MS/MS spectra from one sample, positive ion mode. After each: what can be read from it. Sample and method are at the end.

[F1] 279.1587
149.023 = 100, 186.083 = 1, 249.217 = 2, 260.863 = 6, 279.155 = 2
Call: C16H23O4+; most likely C16H22O4 as [M+H]+. No structure assigned. Estimated probability 0.78. tR 270 s.
Peak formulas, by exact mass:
  149.023 C8H5O3+
Chance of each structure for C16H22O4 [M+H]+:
  Dibutyl phthalate, CCCCOC(=O)c1ccccc1C(=O)OCCCC 26%
  Diisobutyl phthalate, CC(C)COC(=O)c1ccccc1C(=O)OCC(C)C 6%
  Octyl hydrogen phthalate, CCCCCCCCOC(=O)c1ccccc1C(=O)O 5%
  none of these 63%

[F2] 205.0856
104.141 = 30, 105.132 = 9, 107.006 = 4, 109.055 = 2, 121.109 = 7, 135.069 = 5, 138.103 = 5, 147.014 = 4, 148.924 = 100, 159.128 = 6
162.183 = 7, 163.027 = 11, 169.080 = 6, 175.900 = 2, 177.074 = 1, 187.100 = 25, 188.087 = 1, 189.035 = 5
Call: Best ion formula, uncertain: C12H13O3+. This scan alone may not settle the call. Much of the strong signal is not assigned to this ion. tR 276 s.

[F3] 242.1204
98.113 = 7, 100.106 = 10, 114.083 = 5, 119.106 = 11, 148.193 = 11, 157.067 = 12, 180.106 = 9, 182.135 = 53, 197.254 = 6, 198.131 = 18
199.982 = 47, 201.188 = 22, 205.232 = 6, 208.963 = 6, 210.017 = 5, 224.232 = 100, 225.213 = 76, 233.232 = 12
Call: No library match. No formula scored well. Mass differences fit CO2 to 198.131. tR 277 s.

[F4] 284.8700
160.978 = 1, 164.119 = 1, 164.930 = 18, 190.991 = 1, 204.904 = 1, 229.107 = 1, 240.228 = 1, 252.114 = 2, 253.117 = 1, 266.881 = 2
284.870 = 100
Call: Likely inorganic or metal-containing ion. Estimated probability 0.80. tR 279 s.

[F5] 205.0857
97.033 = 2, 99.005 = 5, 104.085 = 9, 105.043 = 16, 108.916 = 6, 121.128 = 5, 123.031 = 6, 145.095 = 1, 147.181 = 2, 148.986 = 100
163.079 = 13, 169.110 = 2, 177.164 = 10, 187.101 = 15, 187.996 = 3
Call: Best ion formula, uncertain: C12H13O3+. This scan alone may not settle the call. Much of the strong signal is not assigned to this ion. tR 287 s.

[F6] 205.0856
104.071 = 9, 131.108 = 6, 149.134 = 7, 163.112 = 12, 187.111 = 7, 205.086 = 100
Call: Best ion formula, uncertain: C12H13O3+. This scan alone may not settle the call. tR 296 s.

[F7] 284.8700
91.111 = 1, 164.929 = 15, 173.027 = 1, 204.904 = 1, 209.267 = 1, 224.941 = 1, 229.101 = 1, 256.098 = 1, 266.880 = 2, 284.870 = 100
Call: Likely inorganic or metal-containing ion. Estimated probability 0.80. tR 300 s.

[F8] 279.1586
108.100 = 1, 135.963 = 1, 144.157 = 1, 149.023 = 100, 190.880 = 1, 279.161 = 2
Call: C16H23O4+; most likely C16H22O4 as [M+H]+. No structure assigned. Estimated probability 0.82. tR 302 s.
Peak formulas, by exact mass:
  149.023 C8H5O3+
  279.161 C16H23O4+ precursor
Chance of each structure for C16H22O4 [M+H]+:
  Diisobutyl phthalate, CC(C)COC(=O)c1ccccc1C(=O)OCC(C)C 26%
  Dibutyl phthalate, CCCCOC(=O)c1ccccc1C(=O)OCCCC 6%
  Octyl hydrogen phthalate, CCCCCCCCOC(=O)c1ccccc1C(=O)O 5%
  none of these 63%

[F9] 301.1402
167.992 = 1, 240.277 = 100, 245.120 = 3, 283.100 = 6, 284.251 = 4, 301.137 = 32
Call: Composition C16H22NaO4+; not identified further. Another ion of the same compound would help confirm this. tR 303 s.

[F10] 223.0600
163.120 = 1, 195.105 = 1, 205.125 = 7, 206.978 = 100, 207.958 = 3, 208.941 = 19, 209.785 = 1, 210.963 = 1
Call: Likely siloxane background ion. This scan alone may not settle the call. Estimated probability 0.93. tR 305 s.

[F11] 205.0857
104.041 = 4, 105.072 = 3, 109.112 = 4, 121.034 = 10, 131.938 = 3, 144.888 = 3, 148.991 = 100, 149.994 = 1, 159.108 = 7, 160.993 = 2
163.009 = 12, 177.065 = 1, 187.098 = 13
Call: Best ion formula, uncertain: C12H13O3+. This scan alone may not settle the call. Much of the strong signal is not assigned to this ion. tR 307 s.

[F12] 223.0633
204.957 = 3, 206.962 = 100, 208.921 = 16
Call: Best ion formula, uncertain: C11H12ClN2O+. This scan alone may not settle the call. Much of the strong signal is not assigned to this ion. tR 314 s.

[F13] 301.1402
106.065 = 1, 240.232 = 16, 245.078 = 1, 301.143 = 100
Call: Composition C16H22NaO4+; not identified further. Another ion of the same compound would help confirm this. tR 321 s.

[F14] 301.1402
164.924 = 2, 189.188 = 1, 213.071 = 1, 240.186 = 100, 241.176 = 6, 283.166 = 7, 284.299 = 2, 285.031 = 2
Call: Composition C16H22NaO4+; not identified further. Another ion of the same compound would help confirm this. tR 322 s.

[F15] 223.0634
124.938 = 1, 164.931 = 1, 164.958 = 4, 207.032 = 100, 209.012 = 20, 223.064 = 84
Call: Likely siloxane background ion. Estimated probability 0.95. tR 322 s.

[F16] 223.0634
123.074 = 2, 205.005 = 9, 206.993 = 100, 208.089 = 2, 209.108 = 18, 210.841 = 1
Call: Best ion formula, uncertain: C11H12ClN2O+. This scan alone may not settle the call. Much of the strong signal is not assigned to this ion. tR 322 s.

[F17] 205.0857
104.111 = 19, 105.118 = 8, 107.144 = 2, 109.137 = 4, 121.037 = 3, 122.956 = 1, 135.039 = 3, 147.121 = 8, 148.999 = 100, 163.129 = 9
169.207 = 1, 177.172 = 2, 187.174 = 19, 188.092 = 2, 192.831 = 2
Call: Best ion formula, uncertain: C12H13O3+. This scan alone may not settle the call. Much of the strong signal is not assigned to this ion. tR 325 s.

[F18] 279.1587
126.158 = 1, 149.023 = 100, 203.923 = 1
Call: C16H23O4+; most likely C16H22O4 as [M+H]+. No structure assigned. Estimated probability 0.86. tR 329 s.
Peak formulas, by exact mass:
  149.023 C8H5O3+
Chance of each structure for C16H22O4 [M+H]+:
  Dibutyl phthalate, CCCCOC(=O)c1ccccc1C(=O)OCCCC 26%
  Diisobutyl phthalate, CC(C)COC(=O)c1ccccc1C(=O)OCC(C)C 6%
  Octyl hydrogen phthalate, CCCCCCCCOC(=O)c1ccccc1C(=O)O 5%
  none of these 63%

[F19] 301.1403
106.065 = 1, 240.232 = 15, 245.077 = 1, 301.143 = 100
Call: Composition C16H22NaO4+; not identified further. Another ion of the same compound would help confirm this. tR 330 s.

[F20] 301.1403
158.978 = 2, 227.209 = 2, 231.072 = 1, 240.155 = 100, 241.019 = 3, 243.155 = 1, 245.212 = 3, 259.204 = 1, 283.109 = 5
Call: Composition C16H22NaO4+; not identified further. Another ion of the same compound would help confirm this. Much of the strong signal is not assigned to this ion. tR 331 s.

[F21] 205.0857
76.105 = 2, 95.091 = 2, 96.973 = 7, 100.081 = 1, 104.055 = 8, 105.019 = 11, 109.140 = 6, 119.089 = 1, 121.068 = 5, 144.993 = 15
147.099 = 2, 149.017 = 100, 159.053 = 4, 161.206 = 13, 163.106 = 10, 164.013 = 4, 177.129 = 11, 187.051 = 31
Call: Best ion formula, uncertain: C12H13O3+. This scan alone may not settle the call. Much of the strong signal is not assigned to this ion. tR 334 s.

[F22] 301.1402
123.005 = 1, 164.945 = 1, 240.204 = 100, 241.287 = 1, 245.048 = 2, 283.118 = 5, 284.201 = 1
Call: Composition C16H22NaO4+; not identified further. Another ion of the same compound would help confirm this. tR 340 s.

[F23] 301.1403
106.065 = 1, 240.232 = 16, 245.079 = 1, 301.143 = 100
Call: Composition C16H22NaO4+; not identified further. Another ion of the same compound would help confirm this. tR 349 s.

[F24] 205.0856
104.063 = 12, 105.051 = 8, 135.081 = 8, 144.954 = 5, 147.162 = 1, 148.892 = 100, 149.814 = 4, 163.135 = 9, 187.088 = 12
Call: Best ion formula, uncertain: C12H13O3+. This scan alone may not settle the call. Much of the strong signal is not assigned to this ion. tR 353 s.

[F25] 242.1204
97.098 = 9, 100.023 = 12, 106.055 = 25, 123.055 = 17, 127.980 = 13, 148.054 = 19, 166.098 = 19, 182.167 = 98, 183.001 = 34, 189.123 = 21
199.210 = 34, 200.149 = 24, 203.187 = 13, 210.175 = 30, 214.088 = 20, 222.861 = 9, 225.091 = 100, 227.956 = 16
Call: Best ion formula, uncertain: C12H20NO2S+. Much of the strong signal is not assigned to this ion. tR 355 s.

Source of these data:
Mass spectrometer: LTQ Velos ETD
Method: LC-MS/MS lipidomics, positive mode
Run type: blank
Title: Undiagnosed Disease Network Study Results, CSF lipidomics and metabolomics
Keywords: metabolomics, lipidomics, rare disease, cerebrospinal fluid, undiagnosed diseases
